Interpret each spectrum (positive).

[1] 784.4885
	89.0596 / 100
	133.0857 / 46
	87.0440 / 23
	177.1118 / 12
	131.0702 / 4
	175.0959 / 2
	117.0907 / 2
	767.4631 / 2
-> [M+NH4]+ of C34H70O18, probably HO-PEG17-OH, OCCOCCOCCOCCOCCOCCOCCOCCOCCOCCOCCOCCOCCOCCOCCOCCOCCO. Class: Organooxygen compounds. It comes off at 3.2 min.
Chance of each structure for C34H70O18 [M+NH4]+: 87% HO-PEG17-OH, OCCOCCOCCOCCOCCOCCOCCOCCOCCOCCOCCOCCOCCOCCOCCOCCOCCO | 13% other

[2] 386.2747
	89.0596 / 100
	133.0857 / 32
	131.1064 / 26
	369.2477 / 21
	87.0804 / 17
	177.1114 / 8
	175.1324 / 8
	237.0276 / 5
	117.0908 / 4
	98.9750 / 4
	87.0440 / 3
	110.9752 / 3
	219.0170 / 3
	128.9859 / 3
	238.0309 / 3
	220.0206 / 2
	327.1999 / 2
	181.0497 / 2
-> [M+NH4]+ of C17H36O8; best candidate, uncertain: CCCOCCOCCOCCOCCOCCOCCOCCO. Class: Organooxygen compounds. It comes off at 3.3 min.
Chance of each structure for C17H36O8 [M+NH4]+: 63% CCCOCCOCCOCCOCCOCCOCCOCCO | 6% CC(C)OCCOCCOCCOCCOCCOCCOCCO | 31% other

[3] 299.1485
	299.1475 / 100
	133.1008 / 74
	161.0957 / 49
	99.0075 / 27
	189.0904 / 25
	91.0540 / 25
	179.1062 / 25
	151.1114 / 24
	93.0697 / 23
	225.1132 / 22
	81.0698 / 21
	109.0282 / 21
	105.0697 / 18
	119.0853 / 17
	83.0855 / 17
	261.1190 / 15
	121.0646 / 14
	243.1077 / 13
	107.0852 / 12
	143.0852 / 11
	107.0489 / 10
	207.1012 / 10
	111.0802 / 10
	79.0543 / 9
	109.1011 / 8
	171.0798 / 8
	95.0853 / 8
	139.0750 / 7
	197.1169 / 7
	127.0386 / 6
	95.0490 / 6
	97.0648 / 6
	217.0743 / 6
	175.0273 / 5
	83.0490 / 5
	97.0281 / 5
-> C15H23O6+; most likely C15H22O6 as [M+H]+. No structure assigned. It comes off at 3.4 min.

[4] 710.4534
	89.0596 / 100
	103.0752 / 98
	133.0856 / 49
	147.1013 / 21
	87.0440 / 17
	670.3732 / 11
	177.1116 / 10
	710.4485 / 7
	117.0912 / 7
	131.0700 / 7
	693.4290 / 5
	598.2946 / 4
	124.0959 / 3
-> [M+NH4]+ of C31H64O16; best candidate, uncertain: COCCOCCOCCOCCOCCOCCOCCOCCOCCOCCOCCOCCOCCOCCOCCO. Class: Organooxygen compounds. It comes off at 3.3 min.
Chance of each structure for C31H64O16 [M+NH4]+: 61% COCCOCCOCCOCCOCCOCCOCCOCCOCCOCCOCCOCCOCCOCCOCCO | 39% other

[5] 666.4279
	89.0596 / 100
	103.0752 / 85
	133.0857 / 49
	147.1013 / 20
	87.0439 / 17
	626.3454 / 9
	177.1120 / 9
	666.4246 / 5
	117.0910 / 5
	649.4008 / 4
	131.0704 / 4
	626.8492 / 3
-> [M+NH4]+ of C29H60O15, probably COCCOCCOCCOCCOCCOCCOCCOCCOCCOCCOCCOCCOCCOCCO. Class: Organooxygen compounds. It comes off at 3.2 min.
Chance of each structure for C29H60O15 [M+NH4]+: 71% COCCOCCOCCOCCOCCOCCOCCOCCOCCOCCOCCOCCOCCOCCO | 29% other

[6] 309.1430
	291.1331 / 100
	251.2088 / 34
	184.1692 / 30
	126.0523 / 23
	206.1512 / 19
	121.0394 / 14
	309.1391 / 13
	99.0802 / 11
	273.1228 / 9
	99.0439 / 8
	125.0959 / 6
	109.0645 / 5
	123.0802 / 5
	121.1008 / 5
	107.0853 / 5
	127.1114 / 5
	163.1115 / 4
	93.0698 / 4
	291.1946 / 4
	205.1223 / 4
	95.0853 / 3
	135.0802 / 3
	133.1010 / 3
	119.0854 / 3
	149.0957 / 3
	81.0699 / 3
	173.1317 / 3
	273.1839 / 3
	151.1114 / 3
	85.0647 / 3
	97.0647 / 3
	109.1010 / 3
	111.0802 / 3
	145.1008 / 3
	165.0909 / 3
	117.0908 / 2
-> C15H21N2O5+; most likely C15H20N2O5 as [M+H]+. No structure assigned. This scan alone may not settle the call. It comes off at 3.2 min.

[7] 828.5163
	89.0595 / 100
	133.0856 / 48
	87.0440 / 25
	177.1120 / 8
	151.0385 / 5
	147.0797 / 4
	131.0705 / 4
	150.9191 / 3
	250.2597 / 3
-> [M+NH4]+ of C36H74O19; best candidate, uncertain: OCCOCCOCCOCCOCCOCCOCCOCCOCCOCCOCCOCCOCCOCCOCCOCCOCCOCCO. Class: Organooxygen compounds. It comes off at 3.2 min.
Chance of each structure for C36H74O19 [M+NH4]+: 69% OCCOCCOCCOCCOCCOCCOCCOCCOCCOCCOCCOCCOCCOCCOCCOCCOCCOCCO | 31% other

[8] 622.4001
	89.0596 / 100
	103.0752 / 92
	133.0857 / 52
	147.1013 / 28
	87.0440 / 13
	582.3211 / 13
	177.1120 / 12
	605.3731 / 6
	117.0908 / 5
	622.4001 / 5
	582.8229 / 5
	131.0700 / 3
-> [M+NH4]+ of C27H56O14; best candidate, uncertain: COCCOCCOCCOCCOCCOCCOCCOCCOCCOCCOCCOCCOCCO. Class: Organooxygen compounds. It comes off at 3.2 min.
Chance of each structure for C27H56O14 [M+NH4]+: 64% COCCOCCOCCOCCOCCOCCOCCOCCOCCOCCOCCOCCOCCO | 36% other

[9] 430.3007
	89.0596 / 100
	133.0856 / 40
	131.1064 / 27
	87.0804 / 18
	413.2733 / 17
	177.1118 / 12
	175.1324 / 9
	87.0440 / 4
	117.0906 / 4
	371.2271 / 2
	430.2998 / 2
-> [M+NH4]+ of C19H40O9; best candidate, uncertain: CCCOCCOCCOCCOCCOCCOCCOCCOCCO. Class: Organooxygen compounds. It comes off at 3.3 min.
Chance of each structure for C19H40O9 [M+NH4]+: 55% CCCOCCOCCOCCOCCOCCOCCOCCOCCO | 7% CC(C)OCCOCCOCCOCCOCCOCCOCCOCCO | 38% other

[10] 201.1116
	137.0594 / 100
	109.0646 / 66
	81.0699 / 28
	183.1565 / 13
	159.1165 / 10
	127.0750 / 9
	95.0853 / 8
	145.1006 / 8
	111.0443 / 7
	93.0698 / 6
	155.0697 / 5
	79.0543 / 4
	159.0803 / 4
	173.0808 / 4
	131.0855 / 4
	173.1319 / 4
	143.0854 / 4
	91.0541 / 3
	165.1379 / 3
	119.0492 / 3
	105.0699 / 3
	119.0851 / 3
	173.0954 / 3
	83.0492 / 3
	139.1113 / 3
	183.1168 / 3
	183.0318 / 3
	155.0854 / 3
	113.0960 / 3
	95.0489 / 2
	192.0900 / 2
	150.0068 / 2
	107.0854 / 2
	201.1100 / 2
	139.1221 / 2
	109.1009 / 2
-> C10H17O4+; most likely C10H16O4 as [M+H]+. No structure assigned. It comes off at 3.3 min.

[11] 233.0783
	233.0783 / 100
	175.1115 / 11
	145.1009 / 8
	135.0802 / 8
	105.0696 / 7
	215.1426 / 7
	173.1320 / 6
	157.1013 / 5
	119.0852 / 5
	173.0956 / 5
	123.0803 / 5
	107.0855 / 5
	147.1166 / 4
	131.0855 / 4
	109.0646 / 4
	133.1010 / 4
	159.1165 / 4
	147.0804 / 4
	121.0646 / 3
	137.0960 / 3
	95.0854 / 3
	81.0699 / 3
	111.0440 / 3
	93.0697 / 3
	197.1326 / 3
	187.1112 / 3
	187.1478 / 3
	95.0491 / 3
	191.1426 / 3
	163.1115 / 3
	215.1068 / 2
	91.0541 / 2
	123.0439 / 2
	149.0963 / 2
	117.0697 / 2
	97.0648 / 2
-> Best ion formula, uncertain: C11H14NaO4+. It comes off at 3.3 min.

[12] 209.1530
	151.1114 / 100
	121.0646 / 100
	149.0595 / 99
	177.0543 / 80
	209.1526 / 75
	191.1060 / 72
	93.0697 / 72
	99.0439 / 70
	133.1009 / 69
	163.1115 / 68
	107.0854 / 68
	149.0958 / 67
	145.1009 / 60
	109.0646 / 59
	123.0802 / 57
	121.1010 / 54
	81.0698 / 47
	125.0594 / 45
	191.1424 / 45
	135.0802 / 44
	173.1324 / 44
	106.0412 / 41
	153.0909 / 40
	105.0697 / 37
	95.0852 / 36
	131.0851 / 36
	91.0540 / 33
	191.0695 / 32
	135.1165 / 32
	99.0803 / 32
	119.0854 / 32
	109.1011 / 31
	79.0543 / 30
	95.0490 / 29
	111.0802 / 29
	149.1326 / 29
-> C13H21O2+; most likely C13H20O2 as [M+H]+. No structure assigned. It comes off at 3.4 min.

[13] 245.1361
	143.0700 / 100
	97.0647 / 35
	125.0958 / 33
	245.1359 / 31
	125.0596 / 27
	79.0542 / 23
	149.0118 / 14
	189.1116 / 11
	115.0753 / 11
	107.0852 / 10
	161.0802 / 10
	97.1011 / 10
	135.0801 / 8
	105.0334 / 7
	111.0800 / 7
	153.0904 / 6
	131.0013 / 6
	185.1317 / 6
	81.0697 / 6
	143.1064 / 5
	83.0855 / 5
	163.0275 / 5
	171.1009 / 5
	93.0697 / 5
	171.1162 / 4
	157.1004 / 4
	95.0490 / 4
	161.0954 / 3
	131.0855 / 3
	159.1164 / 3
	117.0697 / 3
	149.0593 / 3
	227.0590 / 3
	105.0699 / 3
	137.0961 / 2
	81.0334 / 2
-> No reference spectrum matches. Candidate ion formulas, none certain: C10H22NaO5+, score 0.10. Fragments with one fitting formula: 125.0958 C8H13O+, 107.0852 C8H11+, 79.0542 C6H7+. It comes off at 3.3 min.

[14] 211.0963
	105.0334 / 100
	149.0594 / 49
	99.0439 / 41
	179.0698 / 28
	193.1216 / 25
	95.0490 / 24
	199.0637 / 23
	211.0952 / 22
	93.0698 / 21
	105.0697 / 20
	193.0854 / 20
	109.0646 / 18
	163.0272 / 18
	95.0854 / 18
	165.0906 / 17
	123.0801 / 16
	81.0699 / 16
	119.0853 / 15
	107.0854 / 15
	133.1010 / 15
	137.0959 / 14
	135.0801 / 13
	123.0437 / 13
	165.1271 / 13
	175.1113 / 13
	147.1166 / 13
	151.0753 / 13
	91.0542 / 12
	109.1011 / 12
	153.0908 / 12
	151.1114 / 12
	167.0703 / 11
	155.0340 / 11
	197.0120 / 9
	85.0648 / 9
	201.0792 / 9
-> [M+H]+ of C11H14O4; best candidate, uncertain: 2-(2-Hydroxyethoxy)ethyl benzoate, O=C(OCCOCCO)c1ccccc1. Class: Benzene and substituted derivatives. It comes off at 3.3 min.
Chance of each structure for C11H14O4 [M+H]+: 53% 2-(2-Hydroxyethoxy)ethyl benzoate, O=C(OCCOCCO)c1ccccc1 | 47% other

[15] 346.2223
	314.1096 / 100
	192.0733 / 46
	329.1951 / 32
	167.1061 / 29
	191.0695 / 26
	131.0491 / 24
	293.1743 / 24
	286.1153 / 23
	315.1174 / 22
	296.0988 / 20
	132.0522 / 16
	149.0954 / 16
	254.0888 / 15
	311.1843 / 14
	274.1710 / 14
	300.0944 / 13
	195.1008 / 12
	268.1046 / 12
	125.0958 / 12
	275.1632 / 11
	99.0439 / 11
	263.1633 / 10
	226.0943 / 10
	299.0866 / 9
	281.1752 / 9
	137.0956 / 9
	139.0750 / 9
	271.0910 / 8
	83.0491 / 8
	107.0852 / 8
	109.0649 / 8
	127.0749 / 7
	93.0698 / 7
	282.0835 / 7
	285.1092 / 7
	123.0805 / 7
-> C17H32NO6+; most likely C17H28O6 as [M+NH4]+. No structure assigned. Much of the strong signal is not assigned to this ion. It comes off at 3.3 min.

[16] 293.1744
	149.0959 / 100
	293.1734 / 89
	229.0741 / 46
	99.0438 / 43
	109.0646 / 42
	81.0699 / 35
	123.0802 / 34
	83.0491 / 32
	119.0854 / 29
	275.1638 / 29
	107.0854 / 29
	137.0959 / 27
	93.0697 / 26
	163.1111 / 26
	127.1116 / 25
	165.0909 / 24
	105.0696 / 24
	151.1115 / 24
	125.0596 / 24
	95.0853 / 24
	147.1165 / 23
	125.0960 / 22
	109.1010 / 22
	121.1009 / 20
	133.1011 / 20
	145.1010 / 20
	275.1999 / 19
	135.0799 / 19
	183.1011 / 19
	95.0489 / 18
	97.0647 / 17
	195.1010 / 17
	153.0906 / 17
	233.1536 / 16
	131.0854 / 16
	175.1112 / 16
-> Composition C17H25O4+; not identified further. This scan alone may not settle the call. It comes off at 3.3 min.

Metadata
Species named by the depositors: Homo sapiens
Mass spectrometer: Q Exactive
Run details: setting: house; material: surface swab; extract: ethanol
Project: Homechem LCMS data
